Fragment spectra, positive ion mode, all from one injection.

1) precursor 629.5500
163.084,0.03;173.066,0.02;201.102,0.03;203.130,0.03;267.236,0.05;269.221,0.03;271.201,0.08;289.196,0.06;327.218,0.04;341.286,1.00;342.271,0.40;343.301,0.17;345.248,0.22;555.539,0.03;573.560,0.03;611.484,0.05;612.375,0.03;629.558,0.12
Ion formula probably C41H73O4+. A better scan would help confirm this. It comes off at 32.6 min.

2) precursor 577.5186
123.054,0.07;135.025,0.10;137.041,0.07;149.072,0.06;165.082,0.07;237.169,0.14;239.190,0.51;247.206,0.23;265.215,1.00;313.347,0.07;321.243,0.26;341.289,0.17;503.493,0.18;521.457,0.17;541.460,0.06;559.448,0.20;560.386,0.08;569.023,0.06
Ion formula probably C37H69O4+. It comes off at 32.2 min.

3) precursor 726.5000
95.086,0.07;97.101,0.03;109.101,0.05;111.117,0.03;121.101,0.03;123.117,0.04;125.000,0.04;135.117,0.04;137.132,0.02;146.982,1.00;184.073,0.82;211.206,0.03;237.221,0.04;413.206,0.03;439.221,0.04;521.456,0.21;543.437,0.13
Ion formula probably C38H74NNaO8P+. A better scan would help confirm this. Confidence 0.58. It comes off at 32.7 min.
Peak formulas, by exact mass: 95.086 = C7H11+; 109.101 = C8H13+; 123.117 = C9H15+; 146.982 = C2H5NaO4P+; 543.437 = C33H60NaO4+ (loss of C5H14NO4P)

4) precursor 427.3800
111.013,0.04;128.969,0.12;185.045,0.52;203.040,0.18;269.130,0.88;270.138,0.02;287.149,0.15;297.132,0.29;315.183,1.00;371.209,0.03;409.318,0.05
The ion is C26H51O4+. A better scan would help confirm this. Some main peaks are unassigned, so the spectrum may be mixed. It comes off at 32.7 min.

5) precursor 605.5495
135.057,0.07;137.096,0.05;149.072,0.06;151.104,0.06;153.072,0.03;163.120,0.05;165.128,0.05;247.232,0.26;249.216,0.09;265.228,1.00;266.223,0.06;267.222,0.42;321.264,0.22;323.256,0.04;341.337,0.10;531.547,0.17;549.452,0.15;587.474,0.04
The ion is C39H73O4+. A better scan would help confirm this. Some main peaks are unassigned, so the spectrum may be mixed. It comes off at 32.3 min.

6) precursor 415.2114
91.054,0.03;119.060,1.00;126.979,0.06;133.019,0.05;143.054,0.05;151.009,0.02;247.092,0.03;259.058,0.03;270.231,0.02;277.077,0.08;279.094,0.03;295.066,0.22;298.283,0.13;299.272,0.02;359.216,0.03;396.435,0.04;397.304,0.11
Ion formula probably C24H31O6+. A better scan would help confirm this. Some main peaks are unassigned, so the spectrum may be mixed. It comes off at 32.1 min.

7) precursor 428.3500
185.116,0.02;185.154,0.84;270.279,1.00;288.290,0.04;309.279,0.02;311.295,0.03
Ion formula probably C28H46NO2+. A better scan would help confirm this. Confidence 0.66. It comes off at 32.6 min.
Peak formulas, by exact mass: 185.154 = C11H21O2+; 270.279 = C17H36NO+ (loss of C11H10O)

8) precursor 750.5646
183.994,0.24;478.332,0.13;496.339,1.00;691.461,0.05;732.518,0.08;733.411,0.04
A weak lead: PC 32:0;O, C40H80NO9P, [M+H]+. Confidence 0.57. It comes off at 32.0 min.
Peak formulas, by exact mass: 496.339 = C24H51NO7P+

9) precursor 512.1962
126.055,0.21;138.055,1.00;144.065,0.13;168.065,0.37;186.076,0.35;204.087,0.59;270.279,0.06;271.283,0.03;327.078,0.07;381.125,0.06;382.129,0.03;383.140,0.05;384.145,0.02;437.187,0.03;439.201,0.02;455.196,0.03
[M+H-H2O]+ of C20H35NO15; a weak lead is globo-H, CC(=O)NC1C(O)OC(CO)C(O)C1OC1OC(CO)C(O)C(O)C1OC1OC(C)C(O)C(O)C1O or something close to it. Class: Organooxygen compounds. Confidence 0.52. It comes off at 32.4 min.
Peak formulas, by exact mass: 126.055 = C6H8NO2+; 138.055 = C7H8NO2+; 144.065 = C6H10NO3+; 168.065 = C8H10NO3+; 186.076 = C8H12NO4+; 204.087 = C8H14NO5+; 381.125 = C11H25O14+ (loss of C9H9N)
Possible structures for C20H35NO15 [M+H-H2O]+ (probability): globo-H, CC(=O)NC1C(O)OC(CO)C(O)C1OC1OC(CO)C(O)C(O)C1OC1OC(C)C(O)C(O)C1O: 0.16; Glycan Le-X Trisaccharide, CC(=O)NC1C(O)OC(CO)C(OC2OC(CO)C(O)C(O)C2O)C1OC1OC(C)C(O)C(O)C1O: 0.08; Glycan Le-A Trisaccharide, CC(=O)NC1C(O)OC(CO)C(OC2OC(C)C(O)C(O)C2O)C1OC1OC(CO)C(O)C(O)C1O: 0.06; something else: 0.70

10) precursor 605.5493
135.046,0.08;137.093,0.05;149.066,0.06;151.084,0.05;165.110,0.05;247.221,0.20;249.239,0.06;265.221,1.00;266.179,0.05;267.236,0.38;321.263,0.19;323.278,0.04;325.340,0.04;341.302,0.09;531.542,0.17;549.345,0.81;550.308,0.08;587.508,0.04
The ion is C39H73O4+. A better scan would help confirm this. Some main peaks are unassigned, so the spectrum may be mixed. It comes off at 33.4 min.

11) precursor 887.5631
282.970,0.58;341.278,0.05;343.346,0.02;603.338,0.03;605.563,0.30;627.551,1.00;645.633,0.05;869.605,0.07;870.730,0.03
C45H85NaO13P+; most likely C45H85O13P as [M+Na]+. No structure assigned. Class: Glycerophospholipids. A better scan would help confirm this. Confidence 0.86. It comes off at 32.1 min.

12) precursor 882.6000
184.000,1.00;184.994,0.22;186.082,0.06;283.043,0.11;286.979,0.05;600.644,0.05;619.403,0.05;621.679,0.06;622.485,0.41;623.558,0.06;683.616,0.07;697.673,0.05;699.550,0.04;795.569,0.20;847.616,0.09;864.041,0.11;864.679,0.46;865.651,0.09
Ion formula probably C52H85NO8P+. Confidence 0.58. It comes off at 33.4 min.
Peak formulas, by exact mass: 184.000 = C3H7NO6P+; 622.485 = C40H64NO4+; 623.558 = C46H71+; 795.569 = C49H80O6P+ (loss of C3H5NO2)

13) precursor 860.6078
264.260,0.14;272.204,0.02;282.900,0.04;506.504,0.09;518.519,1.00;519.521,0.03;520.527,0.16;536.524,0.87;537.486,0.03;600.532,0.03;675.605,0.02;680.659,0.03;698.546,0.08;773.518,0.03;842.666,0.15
The ion is C46H86NO13+. A better scan would help confirm this. It comes off at 32.2 min.

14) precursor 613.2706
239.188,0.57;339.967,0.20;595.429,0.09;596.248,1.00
Candidate ion formulas, none certain: C27H41N4O12+, score 0.26; C33H39F2N2O7+, score 0.13. It comes off at 33.5 min.

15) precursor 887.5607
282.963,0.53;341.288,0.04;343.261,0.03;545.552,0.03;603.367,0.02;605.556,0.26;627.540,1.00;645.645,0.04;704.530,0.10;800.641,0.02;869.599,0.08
The ion is C45H85NaO13P+. A better scan would help confirm this. It comes off at 33.2 min.

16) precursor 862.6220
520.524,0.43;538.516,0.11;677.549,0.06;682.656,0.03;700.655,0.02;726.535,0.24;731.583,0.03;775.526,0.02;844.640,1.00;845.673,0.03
Ion formula probably C46H88NO13+. A better scan would help confirm this. Some main peaks are unassigned, so the spectrum may be mixed. It comes off at 33.4 min.

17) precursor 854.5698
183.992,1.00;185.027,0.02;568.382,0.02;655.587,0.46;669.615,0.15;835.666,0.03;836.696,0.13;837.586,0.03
Ion formula probably C50H81NO8P+. A better scan would help confirm this. Confidence 0.69. It comes off at 32.9 min.
Peak formulas, by exact mass: 183.992 = C7H5O4P+•

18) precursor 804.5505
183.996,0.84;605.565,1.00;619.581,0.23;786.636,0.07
Ion formula probably C46H79NO8P+. A better scan would help confirm this. Confidence 0.75. It comes off at 32.8 min.
Peak formulas, by exact mass: 605.565 = C43H73O+ (loss of C3H6NO7P); 619.581 = C44H75O+ (loss of C2H4NO7P)

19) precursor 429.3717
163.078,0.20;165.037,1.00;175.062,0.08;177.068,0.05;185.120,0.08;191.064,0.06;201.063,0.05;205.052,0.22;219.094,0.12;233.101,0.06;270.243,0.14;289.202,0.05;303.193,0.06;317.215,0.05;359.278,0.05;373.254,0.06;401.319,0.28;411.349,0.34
Ion formula probably C29H49O2+. A better scan would help confirm this. Some main peaks are unassigned, so the spectrum may be mixed. It comes off at 32.6 min.

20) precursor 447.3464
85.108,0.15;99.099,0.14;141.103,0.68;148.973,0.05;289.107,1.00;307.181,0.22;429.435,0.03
Ion formula probably C28H47O4+. A better scan would help confirm this. Some main peaks are unassigned, so the spectrum may be mixed. It comes off at 32.2 min.

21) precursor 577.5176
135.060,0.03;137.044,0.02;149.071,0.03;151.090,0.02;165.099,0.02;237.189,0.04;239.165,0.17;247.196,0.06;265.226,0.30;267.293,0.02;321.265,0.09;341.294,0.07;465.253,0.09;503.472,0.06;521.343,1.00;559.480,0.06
Ion formula probably C37H69O4+. A better scan would help confirm this. Some main peaks are unassigned, so the spectrum may be mixed. It comes off at 33.3 min.

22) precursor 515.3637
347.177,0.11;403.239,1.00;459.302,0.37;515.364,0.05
[M+H]+ of C32H51O3P; a weak lead is Irgafos 38, CCOP(Oc1c(C)cc(C(C)(C)C)cc1C(C)(C)C)Oc1c(C)cc(C(C)(C)C)cc1C(C)(C)C or something close to it. Class: Benzene and substituted derivatives. Confidence 0.52. It comes off at 32.4 min.
Peak formulas, by exact mass: 347.177 = C20H28O3P+ (loss of C12H24); 403.239 = C24H36O3P+ (loss of C8H16); 459.302 = C28H44O3P+ (loss of C4H8); 515.364 = C32H52O3P+ precursor
Possible structures for C32H51O3P [M+H]+ (probability): Irgafos 38, CCOP(Oc1c(C)cc(C(C)(C)C)cc1C(C)(C)C)Oc1c(C)cc(C(C)(C)C)cc1C(C)(C)C: 0.21; CCCCOP(Oc1ccc(C(C)(C)C)cc1C(C)(C)C)Oc1ccc(C(C)(C)C)cc1C(C)(C)C (in silico): 0.07; tert-butyl bis(2,4-ditert-butylphenyl) phosphite, CC(C)(C)OP(Oc1ccc(C(C)(C)C)cc1C(C)(C)C)Oc1ccc(C(C)(C)C)cc1C(C)(C)C: 0.07; something else: 0.65

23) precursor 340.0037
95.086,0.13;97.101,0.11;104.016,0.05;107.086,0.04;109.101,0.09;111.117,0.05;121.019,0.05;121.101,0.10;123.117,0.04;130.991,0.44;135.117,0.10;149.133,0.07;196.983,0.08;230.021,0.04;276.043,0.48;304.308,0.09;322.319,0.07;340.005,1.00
Fragments with one fitting formula: 135.117 C10H15+, 123.117 C9H15+, 121.101 C9H13+, 111.117 C8H15+, 109.101 C8H13+, 107.086 C8H11+, 97.101 C7H13+, 95.086 C7H11+. It comes off at 32.9 min.

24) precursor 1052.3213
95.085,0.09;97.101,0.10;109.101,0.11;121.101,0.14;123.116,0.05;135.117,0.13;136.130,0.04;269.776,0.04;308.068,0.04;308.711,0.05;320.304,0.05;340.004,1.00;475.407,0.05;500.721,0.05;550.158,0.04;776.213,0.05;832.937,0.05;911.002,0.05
Fragments with one fitting formula: 135.117 C10H15+, 121.101 C9H13+, 109.101 C8H13+, 97.101 C7H13+, 95.085 C7H11+. It comes off at 32.3 min.

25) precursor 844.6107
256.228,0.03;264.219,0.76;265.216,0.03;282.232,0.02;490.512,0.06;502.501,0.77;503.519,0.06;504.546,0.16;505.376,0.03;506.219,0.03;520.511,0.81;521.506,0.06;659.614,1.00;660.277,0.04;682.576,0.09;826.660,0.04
The ion is C46H86NO12+. A better scan would help confirm this. It comes off at 33.4 min.

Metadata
Organism or sample type: Homo sapiens
Mass spectrometer: LTQ Orbitrap Velos
Preparation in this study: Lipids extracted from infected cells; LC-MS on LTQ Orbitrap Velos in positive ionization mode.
Sample: time: 48 h post-infection; method: lipidomics, positive ionization, LTQ Orbitrap Velos; dose: MOI 5; material: cells; strain: 2B4; treatment: icSARS-CoV delta ORF6 mutant infection
Data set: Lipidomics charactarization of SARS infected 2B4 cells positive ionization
